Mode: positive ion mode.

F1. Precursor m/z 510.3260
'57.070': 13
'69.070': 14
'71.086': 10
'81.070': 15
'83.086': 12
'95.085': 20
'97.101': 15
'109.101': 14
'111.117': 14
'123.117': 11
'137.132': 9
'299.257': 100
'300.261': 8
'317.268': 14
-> Best ion formula, uncertain: C24H48NO10+. Another ion of the same compound would help confirm this. (p = 0.65). Observed at 4.4 min.
Assigned peaks: 57.070 C4H9+ | 69.070 C5H9+ | 71.086 C5H11+ | 81.070 C6H9+ | 83.086 C6H11+ | 95.085 C7H11+ | 97.101 C7H13+ | 109.101 C8H13+ | 111.117 C8H15+ | 123.117 C9H15+ | 137.132 C10H17+ | 299.257 C18H35O3+ | 317.268 C18H37O4+ (C6H11NO6 lost)

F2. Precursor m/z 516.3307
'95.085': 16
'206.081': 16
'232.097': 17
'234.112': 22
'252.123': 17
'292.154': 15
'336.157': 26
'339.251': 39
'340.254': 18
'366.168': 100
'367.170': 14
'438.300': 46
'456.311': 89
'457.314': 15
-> Best ion formula, uncertain: C30H46NO6+. (p = 0.62). Observed at 4.4 min.
Assigned peaks: 95.085 C7H11+ | 206.081 C11H12NO3+ | 232.097 C13H14NO3+ | 234.112 C13H16NO3+ | 252.123 C13H18NO4+ | 292.154 C16H22NO4+ | 336.157 C18H24O6+• | 438.300 C28H40NO3+ (C2H6O3 lost) | 456.311 C28H42NO4+ (C2H4O2 lost)

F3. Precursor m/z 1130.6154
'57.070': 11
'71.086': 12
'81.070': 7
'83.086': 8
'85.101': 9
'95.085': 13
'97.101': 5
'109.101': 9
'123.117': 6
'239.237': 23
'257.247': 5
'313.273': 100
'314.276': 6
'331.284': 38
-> A weak lead: SQMG 16:0, C25H48O11S, [2M+NH4]+. Another ion of the same compound would help confirm this. (p = 0.63). Observed at 4.4 min.
Assigned peaks: 57.070 C4H9+ | 71.086 C5H11+ | 81.070 C6H9+ | 83.086 C6H11+ | 85.101 C6H13+ | 95.085 C7H11+ | 97.101 C7H13+ | 109.101 C8H13+ | 123.117 C9H15+ | 239.237 C16H31O+ | 257.247 C16H33O2+ | 313.273 C19H37O3+ | 331.284 C19H39O4+

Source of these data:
Source given for the study: environmental samples
Mass spectrometer: Q Exactive
Preparation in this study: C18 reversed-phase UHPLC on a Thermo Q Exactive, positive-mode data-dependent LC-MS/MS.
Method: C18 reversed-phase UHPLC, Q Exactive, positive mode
Project: EMP 500 Metabolomics
